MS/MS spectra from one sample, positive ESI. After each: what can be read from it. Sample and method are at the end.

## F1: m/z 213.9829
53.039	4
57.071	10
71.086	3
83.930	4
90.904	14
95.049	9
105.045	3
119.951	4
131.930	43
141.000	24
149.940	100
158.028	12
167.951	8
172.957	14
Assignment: Reads as inorganic or metal-containing ion. A better scan would help confirm this. RT = 554 s

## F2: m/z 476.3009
57.071	11	C4H9+
63.923	3
74.097	100
219.222	17
303.339	4
412.124	4
Assignment: Best ion formula, uncertain: C27H42NO6+. A better scan would help confirm this. RT = 555 s

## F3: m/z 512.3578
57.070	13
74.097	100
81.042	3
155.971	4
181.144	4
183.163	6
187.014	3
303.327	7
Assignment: Small ions: 74.097 C4H12N+, 57.070 C4H9+. Candidate ion formulas, none certain: C28H50NO7+ (score 0.42, explains 61%). RT = 556 s

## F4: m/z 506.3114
57.071	13	C4H9+
74.097	100	C4H12N+
147.975	5
303.340	5
Assignment: Best ion formula, uncertain: C28H44NO7+. This ion alone may not settle the call. RT = 556 s

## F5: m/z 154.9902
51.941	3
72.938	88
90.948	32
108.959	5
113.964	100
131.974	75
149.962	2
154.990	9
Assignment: Reads as inorganic or metal-containing ion. RT = 557 s

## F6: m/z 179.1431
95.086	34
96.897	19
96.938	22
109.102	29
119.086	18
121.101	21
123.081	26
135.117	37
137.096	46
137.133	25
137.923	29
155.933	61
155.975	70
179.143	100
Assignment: C12H19O+; most likely C12H18O as [M+H]+. No structure assigned. RT = 557 s

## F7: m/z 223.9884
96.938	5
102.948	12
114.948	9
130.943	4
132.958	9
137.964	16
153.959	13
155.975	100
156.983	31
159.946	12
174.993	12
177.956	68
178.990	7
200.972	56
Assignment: Reads as inorganic or metal-containing ion. RT = 558 s

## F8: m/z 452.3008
57.071	11	C4H9+
74.097	100	C4H12N+
104.854	4
107.050	4	C7H7O+
132.124	4
303.339	8
374.141	5
397.227	5
Assignment: Best ion formula, uncertain: C25H42NO6+. This ion alone may not settle the call. RT = 559 s

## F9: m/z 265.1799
57.071	100	C4H9+
66.099	6
107.086	7	C8H11+ loss of C8H14O3
109.101	6	C8H13+ loss of C8H12O3
135.044	9	C8H7O2+ loss of C8H18O
149.095	6
191.107	7	C12H15O2+ loss of C4H10O
205.122	21
208.087	6
209.117	11
222.103	8
233.116	7
237.126	11
265.181	55	C16H25O3+ (precursor)
Assignment: C16H25O3+; most likely C16H24O3 as [M+H]+. No structure assigned. RT = 559 s.
Structure candidates for C16H24O3 [M+H]+, most likely first: 2-(3,5-ditert-butyl-4-hydroxyphenyl)acetic acid, CC(C)(C)c1cc(CC(=O)O)cc(C(C)(C)C)c1O, p=13%; 1-(3,5-ditert-butyl-4-hydroxyphenyl)-2-hydroxyethanone, CC(C)(C)c1cc(C(=O)CO)cc(C(C)(C)C)c1O (in silico), p=3%; not listed, p=84%

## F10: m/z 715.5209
57.034	4
58.928	3
59.050	100	C3H7O+
74.097	7
117.092	23	C6H13O2+
130.870	3
219.935	6
219.960	11
Assignment: Likely PPG (12), CC(O)COC(C)COC(C)COC(C)COC(C)COC(C)COC(C)COC(C)COC(C)COC(C)COC(C)COC(C)CO (C36H74O13, [M+H]+). RT = 560 s.
Structure candidates for C36H74O13 [M+H]+, most likely first: PPG (12), CC(O)COC(C)COC(C)COC(C)COC(C)COC(C)COC(C)COC(C)COC(C)COC(C)COC(C)COC(C)CO, p=87%; not listed, p=13%

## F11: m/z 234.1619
55.055	43	C4H7+ loss of C8H18ClNO
57.071	38	C4H9+ loss of C8H16ClNO
69.071	58	C5H9+ loss of C7H16ClNO
81.070	27	C6H9+ loss of C6H16ClNO
83.086	100	C6H11+ loss of C6H14ClNO
97.102	62	C7H13+ loss of C5H12ClNO
100.076	27	C5H10NO+ loss of C7H15Cl
107.086	25	C8H11+ loss of C4H14ClNO
114.092	24	C6H12NO+ loss of C6H13Cl
121.101	23	C9H13+ loss of C3H12ClNO
163.148	50
181.159	23
198.185	26	C12H24NO+ loss of HCl
234.162	98	C12H25ClNO+ (precursor)
Assignment: Best ion formula, uncertain: C12H25ClNO+. RT = 563 s.
Structure candidates for C12H24ClNO [M+H]+, most likely first: 12-chlorododecanamide, NC(=O)CCCCCCCCCCCCl, p=37%; not listed, p=63%

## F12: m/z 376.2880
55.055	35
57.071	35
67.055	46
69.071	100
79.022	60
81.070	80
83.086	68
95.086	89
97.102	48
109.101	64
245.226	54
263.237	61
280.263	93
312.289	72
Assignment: Small ions: 109.101 C8H13+, 97.102 C7H13+, 95.086 C7H11+, 83.086 C6H11+, 81.070 C6H9+, 69.071 C5H9+, 67.055 C5H7+. Candidate ion formulas, none certain: C20H42NO3S+ (score 0.44, explains 75%). RT = 563 s

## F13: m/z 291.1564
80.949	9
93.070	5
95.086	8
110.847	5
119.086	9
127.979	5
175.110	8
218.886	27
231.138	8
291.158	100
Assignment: The ion is C15H24NaO4+. This ion alone may not settle the call. RT = 564 s

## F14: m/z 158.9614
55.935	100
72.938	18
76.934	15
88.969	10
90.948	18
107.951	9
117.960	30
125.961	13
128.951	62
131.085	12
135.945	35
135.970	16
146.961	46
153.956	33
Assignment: Reads as inorganic or metal-containing ion. RT = 567 s

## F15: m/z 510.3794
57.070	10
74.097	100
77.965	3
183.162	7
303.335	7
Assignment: Candidate ion formulas, none certain: C29H52NO6+ (score 0.57, explains 79%). Under C29H52NO6+: fragments: 74.097 C4H12N+, 57.070 C4H9+. RT = 568 s

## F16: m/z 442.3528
57.070	12	C4H9+
74.097	100	C4H12N+
147.011	4
289.046	4
Assignment: Best ion formula, uncertain: C25H48NO5+. RT = 568 s

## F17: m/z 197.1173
57.071	78	C4H9+ loss of C7H8O3
80.948	12
81.070	15	C6H9+ loss of C5H8O3
95.049	23	C6H7O+ loss of C5H10O2
95.086	17	C7H11+ loss of C4H6O3
97.029	58	C5H5O2+ loss of C6H12O
99.044	30	C5H7O2+ loss of C6H10O
109.101	14	C8H13+ loss of C3H4O3
123.044	36	C7H7O2+ loss of C4H10O
141.055	100	C7H9O3+ loss of C4H8
151.111	36	C10H15O+ loss of CH2O2
169.101	13
179.107	64	C11H15O2+ loss of H2O
197.117	45	C11H17O3+ (precursor)
Assignment: C11H17O3+; most likely C11H16O3 as [M+H]+. No structure assigned. RT = 570 s

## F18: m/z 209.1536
69.070	16	C5H9+ loss of C8H12O2
80.948	7
93.070	8	C7H9+ loss of C6H12O2
95.085	7	C7H11+ loss of C6H10O2
107.086	7	C8H11+ loss of C5H10O2
111.117	14	C8H15+ loss of C5H6O2
117.960	24
135.116	6	C10H15+ loss of C3H6O2
135.970	8
149.132	7	C11H17+ loss of C2H4O2
181.101	6
186.061	6
194.108	12
209.153	100	C13H21O2+ (precursor)
Assignment: The ion is C13H21O2+. RT = 571 s

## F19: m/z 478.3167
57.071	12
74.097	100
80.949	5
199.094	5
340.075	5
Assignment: Small ions: 74.097 C4H12N+. Candidate ion formulas, none certain: C27H44NO6+ (score 0.32, explains 50%). RT = 572 s

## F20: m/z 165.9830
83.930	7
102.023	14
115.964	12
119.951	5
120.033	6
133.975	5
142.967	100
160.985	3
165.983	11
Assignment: Reads as inorganic or metal-containing ion. RT = 572 s

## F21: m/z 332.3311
58.066	37	C3H8N+
91.055	91	C7H7+
240.269	39	C16H34N+ loss of C7H8
332.331	100	C23H42N+ (precursor)
Assignment: Likely Benzyl-dimethyl-tetradecylammonium, CCCCCCCCCCCCCC[N+](C)(C)Cc1ccccc1 or a close isomer (C23H42N, [M]+). RT = 572 s.
Structure candidates for C23H42N [M]+, most likely first: Benzyl-dimethyl-tetradecylammonium, CCCCCCCCCCCCCC[N+](C)(C)Cc1ccccc1, p=81%; not listed, p=19%

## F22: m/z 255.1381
57.070	14	C4H9+ loss of C13H10O2
80.948	16
91.055	19	C7H7+ loss of C10H12O2
105.034	100	C7H5O+ loss of C10H14O
115.054	15	C9H7+ loss of C8H12O2
159.080	19
179.085	10	C14H11+ loss of C3H8O2
194.108	19
208.954	11
209.133	46	C16H17+ loss of CH2O2
222.105	31	C16H14O+•
227.142	19
237.127	24
255.139	39	C17H19O2+ (precursor)
Assignment: C17H19O2+; most likely C17H18O2 as [M+H]+. No structure assigned. RT = 572 s

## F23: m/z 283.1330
57.071	12	C4H9+
81.071	13	C6H9+
167.107	9	C10H15O2+ loss of C8H4O
181.122	14
209.059	12
223.112	9	C16H15O+ loss of C2H4O2
223.148	9
231.899	8
236.879	9
237.090	28
237.186	51
241.122	13
265.122	100	C18H17O2+ loss of H2O
283.133	10	C18H19O3+ (precursor)
Assignment: C18H19O3+; most likely C18H18O3 as [M+H]+. No structure assigned. RT = 573 s

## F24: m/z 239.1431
55.055	2	C4H7+ loss of C13H12O
57.070	3	C4H9+ loss of C13H10O
67.055	3	C5H7+ loss of C12H12O
69.071	6	C5H9+ loss of C12H10O
81.070	6	C6H9+ loss of C11H10O
95.086	5	C7H11+ loss of C10H8O
109.102	3	C8H13+ loss of C9H6O
119.086	3	C9H11+ loss of C8H8O
161.059	11
197.096	6	C14H13O+ loss of C3H6
210.068	3
220.193	4
224.119	5	C16H16O+•
239.143	100	C17H19O+ (precursor)
Assignment: Best ion formula, uncertain: C17H19O+. RT = 577 s

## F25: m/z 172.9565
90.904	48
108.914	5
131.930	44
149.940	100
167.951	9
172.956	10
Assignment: Reads as inorganic or metal-containing ion. RT = 578 s

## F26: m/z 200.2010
50.049	1
55.055	1	C4H7+ loss of C8H19NO
57.071	12	C4H9+ loss of C8H17NO
69.071	2	C5H9+ loss of C7H17NO
71.050	1	C4H7O+ loss of C8H19N
71.086	5	C5H11+ loss of C7H15NO
74.061	6	C3H8NO+ loss of C9H18
83.086	2	C6H11+ loss of C6H15NO
85.102	1	C6H13+ loss of C6H13NO
88.076	22	C4H10NO+ loss of C8H16
102.092	12	C5H12NO+ loss of C7H14
116.107	4	C6H14NO+ loss of C6H12
130.123	1	C7H16NO+ loss of C5H10
200.201	100	C12H26NO+ (precursor)
Assignment: Likely Dodecanamide, CCCCCCCCCCCC(N)=O or a close isomer (C12H25NO, [M+H]+). Class: Fatty Acyls. RT = 580 s.
Structure candidates for C12H25NO [M+H]+, most likely first: Dodecanamide, CCCCCCCCCCCC(N)=O, p=76%; not listed, p=24%

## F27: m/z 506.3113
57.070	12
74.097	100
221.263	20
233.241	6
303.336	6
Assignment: Small ions: 74.097 C4H12N+, 57.070 C4H9+. Candidate ion formulas, none certain: C28H44NO7+ (score 0.44, explains 59%). RT = 582 s

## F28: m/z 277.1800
55.055	6	C4H7+
57.071	96	C4H9+
81.070	8	C6H9+ loss of C11H16O3
93.070	8	C7H9+ loss of C10H16O3
107.086	7	C8H11+ loss of C9H14O3
109.101	7	C8H13+ loss of C9H12O3
128.020	6
133.101	7	C10H13+ loss of C7H12O3
135.117	5	C10H15+ loss of C7H10O3
147.044	98	C9H7O2+ loss of C8H18O
165.055	100	C9H9O3+ loss of C8H16
203.107	27	C13H15O2+ loss of C4H10O
221.117	24
277.182	5	C17H25O3+ (precursor)
Assignment: Tentatively 3,5-Di-tert-butyl-4-hydroxycinnamic acid, (E)-, CC(C)(C)c1cc(C=CC(=O)O)cc(C(C)(C)C)c1O (C17H24O3, [M+H]+). RT = 582 s.
Structure candidates for C17H24O3 [M+H]+, most likely first: 3,5-Di-tert-butyl-4-hydroxycinnamic acid, (E)-, CC(C)(C)c1cc(C=CC(=O)O)cc(C(C)(C)C)c1O, p=69%; 6,8-ditert-butyl-2-hydroxy-2,3-dihydrochromen-4-one, CC(C)(C)c1cc2c(c(C(C)(C)C)c1)OC(O)CC2=O, p=4%; not listed, p=27%

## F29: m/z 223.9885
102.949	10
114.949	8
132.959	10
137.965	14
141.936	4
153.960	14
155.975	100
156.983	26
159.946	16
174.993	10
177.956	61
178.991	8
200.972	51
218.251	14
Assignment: Reads as inorganic or metal-containing ion. RT = 582 s

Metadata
Source given for the study: environmental samples
Instrument: Q Exactive
Study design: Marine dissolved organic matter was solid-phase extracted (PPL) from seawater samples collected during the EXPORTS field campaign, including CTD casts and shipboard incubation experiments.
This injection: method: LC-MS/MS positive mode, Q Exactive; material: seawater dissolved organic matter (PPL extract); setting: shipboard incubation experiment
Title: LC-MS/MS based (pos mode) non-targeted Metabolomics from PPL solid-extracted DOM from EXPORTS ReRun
